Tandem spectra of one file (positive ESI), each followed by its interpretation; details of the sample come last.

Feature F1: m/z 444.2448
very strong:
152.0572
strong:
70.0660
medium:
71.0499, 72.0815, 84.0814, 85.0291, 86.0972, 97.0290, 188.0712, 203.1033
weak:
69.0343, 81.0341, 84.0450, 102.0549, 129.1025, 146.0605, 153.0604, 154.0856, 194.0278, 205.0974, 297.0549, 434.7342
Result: By mass alone: 97.0290 C5H5O2+, 86.0972 C5H12N+, 85.0291 C4H5O2+, 84.0814 C5H10N+, 72.0815 C4H10N+, 71.0499 C4H7O+, 70.0660 C4H8N+. Commonly read as 70.0660 (proline immonium), though other structures fit. Observed at 5.0 min.

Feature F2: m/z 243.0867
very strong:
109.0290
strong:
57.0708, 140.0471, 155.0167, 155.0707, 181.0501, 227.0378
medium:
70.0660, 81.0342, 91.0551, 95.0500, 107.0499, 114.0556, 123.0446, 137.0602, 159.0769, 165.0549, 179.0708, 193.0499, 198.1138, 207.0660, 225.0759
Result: Mass differences fit H2O to 225.0759, 2 H2O to 207.0660. Main product ions: 181.0501 C9H9O4+, 155.0707 C8H11O3+, 137.0602 C8H9O2+, 109.0290 C6H5O2+, 107.0499 C7H7O+, 57.0708 C4H9+. Tentatively 2,3-dihydroxy-1-(4-hydroxy-3,5-dimethoxyphenyl)propan-1-one, COc1cc(C(=O)C(O)CO)cc(OC)c1O or a related isomer (C11H14O6, [M+H]+). Observed at 5.1 min.
Candidates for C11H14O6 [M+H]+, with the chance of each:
2,3-dihydroxy-1-(4-hydroxy-3,5-dimethoxyphenyl)propan-1-one, COc1cc(C(=O)C(O)CO)cc(OC)c1O: 0.26
methyl 2-hydroxy-2-(4-hydroxy-3,5-dimethoxyphenyl)acetate, COC(=O)C(O)c1cc(OC)c(O)c(OC)c1: 0.04
other: 0.70

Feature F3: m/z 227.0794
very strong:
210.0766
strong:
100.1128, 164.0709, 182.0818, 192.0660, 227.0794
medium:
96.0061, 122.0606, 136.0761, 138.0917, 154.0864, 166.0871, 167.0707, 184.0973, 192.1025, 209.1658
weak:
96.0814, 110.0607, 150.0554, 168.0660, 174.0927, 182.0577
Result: Likely Tryptophan, NC(Cc1c[nH]c2ccccc12)C(=O)O (C11H12N2O2, [M+Na]+). Likely class: Indoles and derivatives. Another ion of the same compound would help confirm this. Observed at 5.0 min.

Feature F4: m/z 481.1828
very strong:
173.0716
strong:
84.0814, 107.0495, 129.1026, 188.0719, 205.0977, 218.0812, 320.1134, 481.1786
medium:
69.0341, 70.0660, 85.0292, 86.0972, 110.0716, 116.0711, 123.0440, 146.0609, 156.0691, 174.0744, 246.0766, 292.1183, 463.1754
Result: By mass alone: 129.1026 C6H13N2O+, 116.0711 C5H10NO2+, 110.0716 C5H8N3+, 107.0495 C7H7O+, 86.0972 C5H12N+, 85.0292 C4H5O2+, 84.0814 C5H10N+, 69.0341 C4H5O+. Commonly read as 84.0814 (lysine or pipecolate immonium), though other structures fit. Observed at 5.0 min.

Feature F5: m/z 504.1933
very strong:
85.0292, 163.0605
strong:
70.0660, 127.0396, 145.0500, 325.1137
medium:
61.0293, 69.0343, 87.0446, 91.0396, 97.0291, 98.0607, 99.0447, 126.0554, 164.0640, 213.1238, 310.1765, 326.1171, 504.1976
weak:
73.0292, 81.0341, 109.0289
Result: Tentative composition C18H34NO15+. Observed at 5.1 min.

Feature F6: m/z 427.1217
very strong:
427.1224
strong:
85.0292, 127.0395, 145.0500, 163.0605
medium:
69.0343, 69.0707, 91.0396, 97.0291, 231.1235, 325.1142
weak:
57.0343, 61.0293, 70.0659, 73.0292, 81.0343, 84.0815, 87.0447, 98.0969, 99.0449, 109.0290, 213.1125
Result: By mass alone: 145.0500 C6H9O4+, 127.0395 C6H7O3+, 109.0290 C6H5O2+, 97.0291 C5H5O2+, 91.0396 C3H7O3+, 85.0292 C4H5O2+, 69.0707 C5H9+, 69.0343 C4H5O+. Candidate ion formulas, none certain: C17H24NaO11+ (score 0.54, explains 89%). If right, neutral C17H24O11, [M+Na]+. Observed at 5.0 min.

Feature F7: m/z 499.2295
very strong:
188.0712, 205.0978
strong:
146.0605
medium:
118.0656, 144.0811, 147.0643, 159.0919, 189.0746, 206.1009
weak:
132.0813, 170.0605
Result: By mass alone: 146.0605 C9H8NO+, 144.0811 C10H10N+, 118.0656 C8H8N+. Observed at 5.0 min.

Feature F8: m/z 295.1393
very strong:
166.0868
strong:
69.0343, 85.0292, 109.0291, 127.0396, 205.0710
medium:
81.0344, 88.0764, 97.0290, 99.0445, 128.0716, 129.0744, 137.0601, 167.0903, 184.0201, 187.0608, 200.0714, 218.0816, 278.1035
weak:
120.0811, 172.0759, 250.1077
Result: Main product ions: 205.0710 C8H13O6+, 127.0396 C6H7O3+, 85.0292 C4H5O2+. Ion C12H23O8+, likely [M+H]+ of C12H22O8; structure open. Observed at 5.0 min.

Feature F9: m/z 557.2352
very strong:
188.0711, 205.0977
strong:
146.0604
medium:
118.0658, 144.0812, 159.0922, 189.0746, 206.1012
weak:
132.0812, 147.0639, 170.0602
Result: By mass alone: 159.0922 C10H11N2+, 146.0604 C9H8NO+, 144.0812 C10H10N+. Observed at 5.0 min.

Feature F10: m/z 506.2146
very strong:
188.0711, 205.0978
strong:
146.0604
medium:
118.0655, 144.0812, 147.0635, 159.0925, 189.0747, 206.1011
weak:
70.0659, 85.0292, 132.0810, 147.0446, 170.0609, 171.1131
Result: By mass alone: 159.0925 C10H11N2+, 146.0604 C9H8NO+, 144.0812 C10H10N+, 118.0655 C8H8N+. Observed at 5.0 min.

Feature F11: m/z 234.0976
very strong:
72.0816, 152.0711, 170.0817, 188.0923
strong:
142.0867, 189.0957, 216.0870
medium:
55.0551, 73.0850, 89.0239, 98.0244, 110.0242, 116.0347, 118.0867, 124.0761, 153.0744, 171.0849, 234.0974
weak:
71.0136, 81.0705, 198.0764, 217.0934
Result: Mass differences fit H2O to 216.0870, CH2O2 to 188.0923, CH2O2 + H2O to 170.0817. Tentatively CC(C)C(NC(=O)C(O)CC(=O)O)C(=O)O or a related isomer (C9H15NO6, [M+H]+). Likely class: Carboxylic acids and derivatives. Observed at 5.1 min.
Candidates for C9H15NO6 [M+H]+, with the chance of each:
CC(C)C(NC(=O)C(O)CC(=O)O)C(=O)O: 0.49
CC(C)C(NC(=O)CC(O)C(=O)O)C(=O)O: 0.15
other: 0.36

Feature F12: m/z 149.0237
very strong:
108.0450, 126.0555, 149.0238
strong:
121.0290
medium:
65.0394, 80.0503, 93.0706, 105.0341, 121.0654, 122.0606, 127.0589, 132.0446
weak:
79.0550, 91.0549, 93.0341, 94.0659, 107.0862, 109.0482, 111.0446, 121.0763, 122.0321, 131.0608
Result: Mass differences fit CO to 121.0290, CO2 to 105.0341. Ion formula C8H5O3+; adduct and structure open. This scan alone may not settle the call. Observed at 5.0 min.

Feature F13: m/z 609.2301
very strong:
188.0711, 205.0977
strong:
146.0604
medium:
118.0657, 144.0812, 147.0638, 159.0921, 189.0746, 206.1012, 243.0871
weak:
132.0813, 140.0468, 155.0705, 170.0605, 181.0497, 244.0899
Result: By mass alone: 159.0921 C10H11N2+, 146.0604 C9H8NO+, 144.0812 C10H10N+, 118.0657 C8H8N+. Observed at 5.0 min.

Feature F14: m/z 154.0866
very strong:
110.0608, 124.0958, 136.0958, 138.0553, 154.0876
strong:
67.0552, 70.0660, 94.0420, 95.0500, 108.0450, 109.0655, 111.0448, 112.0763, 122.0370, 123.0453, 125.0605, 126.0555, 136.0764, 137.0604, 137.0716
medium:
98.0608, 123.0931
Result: Mass differences fit NH3 to 137.0604, H2O to 136.0764, C2H4 to 126.0555, C2H2O to 112.0763. Fragment formulas: 138.0553 C7H8NO2+, 110.0608 C6H8NO+. Ion formula C8H12NO2+; adduct and structure open. Observed at 5.0 min.
Candidates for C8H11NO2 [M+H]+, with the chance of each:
Vanillylamine, COc1cc(CN)ccc1O: 0.16
amino-(4-methoxyphenyl)methanol, COc1ccc(C(N)O)cc1: 0.03
other: 0.81

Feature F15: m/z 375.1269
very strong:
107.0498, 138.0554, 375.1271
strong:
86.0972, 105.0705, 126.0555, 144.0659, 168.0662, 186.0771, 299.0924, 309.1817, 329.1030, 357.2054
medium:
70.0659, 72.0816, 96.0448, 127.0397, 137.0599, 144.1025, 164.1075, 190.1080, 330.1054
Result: By mass alone: 168.0662 C8H10NO3+, 144.0659 C6H10NO3+, 138.0554 C7H8NO2+, 126.0555 C6H8NO2+, 107.0498 C7H7O+, 105.0705 C8H9+, 96.0448 C5H6NO+, 86.0972 C5H12N+. Commonly read as 86.0972 (leucine or isoleucine immonium), though other structures fit. Observed at 5.1 min.

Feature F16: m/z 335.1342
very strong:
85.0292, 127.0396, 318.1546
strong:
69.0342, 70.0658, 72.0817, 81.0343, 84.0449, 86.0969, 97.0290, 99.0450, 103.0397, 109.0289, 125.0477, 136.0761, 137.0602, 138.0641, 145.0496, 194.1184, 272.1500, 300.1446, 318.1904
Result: By mass alone: 136.0761 C8H10NO+, 127.0396 C6H7O3+, 109.0289 C6H5O2+, 103.0397 C4H7O3+, 99.0450 C5H7O2+, 85.0292 C4H5O2+, 81.0343 C5H5O+, 69.0342 C4H5O+. Commonly read as 136.0761 (tyrosine immonium), though other structures fit. Observed at 5.1 min.

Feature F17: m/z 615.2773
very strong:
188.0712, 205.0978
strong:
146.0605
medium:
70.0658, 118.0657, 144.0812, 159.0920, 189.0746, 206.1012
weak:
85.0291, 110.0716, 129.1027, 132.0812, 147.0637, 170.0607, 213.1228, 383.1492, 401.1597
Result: By mass alone: 146.0605 C9H8NO+, 144.0812 C10H10N+, 118.0657 C8H8N+. Observed at 5.1 min.

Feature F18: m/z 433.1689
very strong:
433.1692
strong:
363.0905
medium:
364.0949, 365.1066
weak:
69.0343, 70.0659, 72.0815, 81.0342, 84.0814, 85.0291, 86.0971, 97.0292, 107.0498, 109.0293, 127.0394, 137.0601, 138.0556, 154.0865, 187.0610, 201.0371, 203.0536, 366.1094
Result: Mass differences fit C5H8 to 365.1066. Assigned ions: 365.1066 C12H22NaO11+, 127.0394 C6H7O3+. Ion C17H30NaO11+, likely [M+Na]+ of C17H30O11; structure open. Observed at 5.1 min.

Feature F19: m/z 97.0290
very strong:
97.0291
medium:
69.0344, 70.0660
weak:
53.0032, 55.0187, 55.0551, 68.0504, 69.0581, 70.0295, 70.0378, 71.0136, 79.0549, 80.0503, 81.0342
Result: Mass differences fit CO to 69.0344. By mass alone: 81.0342 C5H5O+, 71.0136 C3H3O2+. Observed at 5.0 min.

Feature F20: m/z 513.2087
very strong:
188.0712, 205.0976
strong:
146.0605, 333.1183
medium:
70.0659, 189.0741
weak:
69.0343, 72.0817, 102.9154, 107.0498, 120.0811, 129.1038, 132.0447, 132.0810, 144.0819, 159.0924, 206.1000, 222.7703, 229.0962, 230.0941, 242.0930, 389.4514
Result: By mass alone: 146.0605 C9H8NO+, 70.0659 C4H8N+. Observed at 5.0 min.

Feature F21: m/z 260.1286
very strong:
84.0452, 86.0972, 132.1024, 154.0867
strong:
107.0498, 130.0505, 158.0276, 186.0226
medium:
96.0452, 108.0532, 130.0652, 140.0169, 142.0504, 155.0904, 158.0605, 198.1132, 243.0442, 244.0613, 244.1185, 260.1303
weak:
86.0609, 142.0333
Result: Ion C15H18NO3+, likely [M+H]+ of C15H17NO3; structure open. Observed at 5.1 min.
Candidates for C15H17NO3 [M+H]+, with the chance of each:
Oc1ccc(CCNCc2ccccc2O)cc1O: 0.20
other: 0.80

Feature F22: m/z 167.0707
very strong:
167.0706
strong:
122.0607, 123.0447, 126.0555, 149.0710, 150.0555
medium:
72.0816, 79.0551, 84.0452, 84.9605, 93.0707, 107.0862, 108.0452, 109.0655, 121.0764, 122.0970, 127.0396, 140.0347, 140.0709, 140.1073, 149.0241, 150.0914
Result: Mass differences fit C2H2O3 to 93.0707. Ion formula C9H11O3+; adduct and structure open. Observed at 5.0 min.

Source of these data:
Source: Cyrtopodium glutiniferum
MS platform: Q Exactive Plus
Preparation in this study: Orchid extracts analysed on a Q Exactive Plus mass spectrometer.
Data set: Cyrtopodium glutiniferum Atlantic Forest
